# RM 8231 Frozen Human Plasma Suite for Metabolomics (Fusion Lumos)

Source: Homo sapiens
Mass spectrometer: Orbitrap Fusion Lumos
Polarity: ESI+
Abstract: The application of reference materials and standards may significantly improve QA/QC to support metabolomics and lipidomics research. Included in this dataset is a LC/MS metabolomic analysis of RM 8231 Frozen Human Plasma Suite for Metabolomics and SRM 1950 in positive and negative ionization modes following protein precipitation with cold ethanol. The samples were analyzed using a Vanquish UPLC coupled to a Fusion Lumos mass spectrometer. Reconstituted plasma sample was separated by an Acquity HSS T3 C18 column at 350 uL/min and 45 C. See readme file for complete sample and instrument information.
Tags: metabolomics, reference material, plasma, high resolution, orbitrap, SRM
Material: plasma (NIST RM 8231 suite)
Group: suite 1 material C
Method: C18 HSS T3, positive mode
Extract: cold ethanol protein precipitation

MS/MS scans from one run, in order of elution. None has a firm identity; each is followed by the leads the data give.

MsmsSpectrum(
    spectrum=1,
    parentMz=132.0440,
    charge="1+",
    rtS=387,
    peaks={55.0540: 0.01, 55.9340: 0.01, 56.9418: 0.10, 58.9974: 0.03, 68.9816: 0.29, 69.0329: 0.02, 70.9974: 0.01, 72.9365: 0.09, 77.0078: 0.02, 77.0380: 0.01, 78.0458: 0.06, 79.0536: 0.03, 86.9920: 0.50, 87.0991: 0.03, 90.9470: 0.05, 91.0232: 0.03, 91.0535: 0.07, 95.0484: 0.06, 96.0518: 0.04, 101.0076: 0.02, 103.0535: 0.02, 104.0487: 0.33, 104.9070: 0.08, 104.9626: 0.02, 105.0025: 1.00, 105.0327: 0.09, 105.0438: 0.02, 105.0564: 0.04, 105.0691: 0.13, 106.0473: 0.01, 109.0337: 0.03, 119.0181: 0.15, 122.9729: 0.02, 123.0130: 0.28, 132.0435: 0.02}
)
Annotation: Ion formula probably C8H6NO+. The call may need more than this one scan. Some main peaks are unassigned, so the spectrum may be mixed.

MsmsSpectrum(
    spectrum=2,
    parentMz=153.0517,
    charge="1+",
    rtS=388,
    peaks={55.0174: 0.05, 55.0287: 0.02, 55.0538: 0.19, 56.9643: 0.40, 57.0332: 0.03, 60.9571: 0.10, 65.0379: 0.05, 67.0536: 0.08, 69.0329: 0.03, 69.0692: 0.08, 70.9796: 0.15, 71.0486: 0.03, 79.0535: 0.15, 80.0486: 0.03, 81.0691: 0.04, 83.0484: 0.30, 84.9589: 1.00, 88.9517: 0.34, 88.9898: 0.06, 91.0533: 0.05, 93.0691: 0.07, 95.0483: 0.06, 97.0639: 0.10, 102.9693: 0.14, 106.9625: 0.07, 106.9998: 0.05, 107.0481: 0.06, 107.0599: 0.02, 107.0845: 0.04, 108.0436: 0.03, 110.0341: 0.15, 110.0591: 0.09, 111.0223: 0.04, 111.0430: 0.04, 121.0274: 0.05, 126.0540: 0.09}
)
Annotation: Ion formula probably C6H10NaO3+. Some main peaks are unassigned, so the spectrum may be mixed.

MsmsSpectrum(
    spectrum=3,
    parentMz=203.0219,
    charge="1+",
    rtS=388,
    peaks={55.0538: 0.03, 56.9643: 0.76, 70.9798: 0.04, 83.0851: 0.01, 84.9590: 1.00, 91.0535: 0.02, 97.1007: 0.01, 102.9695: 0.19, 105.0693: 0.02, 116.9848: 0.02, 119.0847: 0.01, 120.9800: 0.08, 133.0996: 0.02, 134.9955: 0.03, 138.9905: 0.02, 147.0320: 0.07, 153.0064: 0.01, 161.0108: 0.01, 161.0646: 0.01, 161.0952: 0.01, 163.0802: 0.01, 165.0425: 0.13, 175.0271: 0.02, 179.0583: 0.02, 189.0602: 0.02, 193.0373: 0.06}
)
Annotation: Reads as calcium adduct ion (CaC6H11O5+). Estimated probability 0.87.

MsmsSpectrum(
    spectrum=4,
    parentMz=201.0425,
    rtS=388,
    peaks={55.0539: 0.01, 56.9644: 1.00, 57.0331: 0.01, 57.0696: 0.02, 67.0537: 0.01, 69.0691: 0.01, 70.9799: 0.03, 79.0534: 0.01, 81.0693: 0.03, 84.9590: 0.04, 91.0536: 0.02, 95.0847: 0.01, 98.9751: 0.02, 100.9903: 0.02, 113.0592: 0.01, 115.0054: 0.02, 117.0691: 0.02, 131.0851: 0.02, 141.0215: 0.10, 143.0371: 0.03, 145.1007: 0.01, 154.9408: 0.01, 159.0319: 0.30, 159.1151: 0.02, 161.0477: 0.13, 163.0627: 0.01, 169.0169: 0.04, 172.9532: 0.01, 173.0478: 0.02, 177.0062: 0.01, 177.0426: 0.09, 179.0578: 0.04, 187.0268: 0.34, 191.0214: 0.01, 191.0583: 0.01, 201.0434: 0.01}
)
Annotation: Reads as calcium adduct ion (CaC7H13O4+). Estimated probability 0.81.

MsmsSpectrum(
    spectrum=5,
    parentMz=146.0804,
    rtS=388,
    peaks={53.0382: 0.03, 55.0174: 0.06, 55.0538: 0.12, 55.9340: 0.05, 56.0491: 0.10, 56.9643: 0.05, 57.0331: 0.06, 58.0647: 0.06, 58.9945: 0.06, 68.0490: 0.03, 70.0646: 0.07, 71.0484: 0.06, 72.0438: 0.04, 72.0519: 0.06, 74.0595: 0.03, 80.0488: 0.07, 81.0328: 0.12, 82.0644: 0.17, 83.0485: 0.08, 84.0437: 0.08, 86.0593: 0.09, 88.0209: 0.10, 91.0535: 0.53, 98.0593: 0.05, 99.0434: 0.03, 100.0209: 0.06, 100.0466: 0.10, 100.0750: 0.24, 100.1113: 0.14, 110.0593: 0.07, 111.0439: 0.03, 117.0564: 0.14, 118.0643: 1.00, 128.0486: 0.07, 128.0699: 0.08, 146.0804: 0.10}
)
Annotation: Ion formula probably C6H12NO3+. Some main peaks are unassigned, so the spectrum may be mixed.

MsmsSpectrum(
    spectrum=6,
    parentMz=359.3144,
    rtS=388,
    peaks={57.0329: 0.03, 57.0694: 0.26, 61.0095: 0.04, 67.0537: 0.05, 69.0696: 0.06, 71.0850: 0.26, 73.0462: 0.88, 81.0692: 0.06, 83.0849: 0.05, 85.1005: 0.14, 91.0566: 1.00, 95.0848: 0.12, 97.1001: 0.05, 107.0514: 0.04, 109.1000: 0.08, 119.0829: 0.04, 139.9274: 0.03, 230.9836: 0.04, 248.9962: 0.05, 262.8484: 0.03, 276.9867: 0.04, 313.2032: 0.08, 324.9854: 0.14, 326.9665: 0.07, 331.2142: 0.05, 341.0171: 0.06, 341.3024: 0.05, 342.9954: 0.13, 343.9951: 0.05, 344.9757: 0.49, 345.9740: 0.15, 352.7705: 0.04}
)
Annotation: Ion formula C21H43O4+; adduct and structure open. Some main peaks are unassigned, so the spectrum may be mixed.

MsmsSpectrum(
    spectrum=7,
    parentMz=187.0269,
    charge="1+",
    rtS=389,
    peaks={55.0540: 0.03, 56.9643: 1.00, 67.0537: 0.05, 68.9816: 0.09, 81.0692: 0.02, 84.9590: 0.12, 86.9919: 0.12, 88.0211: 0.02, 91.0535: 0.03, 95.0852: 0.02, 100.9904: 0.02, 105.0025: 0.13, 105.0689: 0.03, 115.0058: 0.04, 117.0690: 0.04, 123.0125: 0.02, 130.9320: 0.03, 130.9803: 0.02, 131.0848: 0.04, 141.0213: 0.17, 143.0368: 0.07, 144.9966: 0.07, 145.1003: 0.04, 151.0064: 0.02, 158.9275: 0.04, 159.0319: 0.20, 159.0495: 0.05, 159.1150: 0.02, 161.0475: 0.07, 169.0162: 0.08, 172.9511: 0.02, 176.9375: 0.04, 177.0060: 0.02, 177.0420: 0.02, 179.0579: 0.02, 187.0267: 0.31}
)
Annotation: Likely metal adduct ion. Estimated probability 0.51.

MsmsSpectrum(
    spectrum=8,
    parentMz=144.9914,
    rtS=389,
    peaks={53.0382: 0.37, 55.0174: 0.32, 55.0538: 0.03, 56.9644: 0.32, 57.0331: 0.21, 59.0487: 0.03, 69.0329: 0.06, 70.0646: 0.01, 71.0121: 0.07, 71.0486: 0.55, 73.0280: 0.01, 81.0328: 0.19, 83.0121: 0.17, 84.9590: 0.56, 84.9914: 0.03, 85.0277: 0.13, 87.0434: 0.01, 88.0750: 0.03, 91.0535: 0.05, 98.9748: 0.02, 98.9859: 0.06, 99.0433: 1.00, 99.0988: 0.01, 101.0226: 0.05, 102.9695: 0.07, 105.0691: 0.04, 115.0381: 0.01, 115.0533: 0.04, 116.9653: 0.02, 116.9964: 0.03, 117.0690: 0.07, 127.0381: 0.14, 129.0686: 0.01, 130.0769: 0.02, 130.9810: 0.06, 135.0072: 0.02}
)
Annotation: Small ions: 83.0121 C4H3O2+, 71.0121 C3H3O2+.
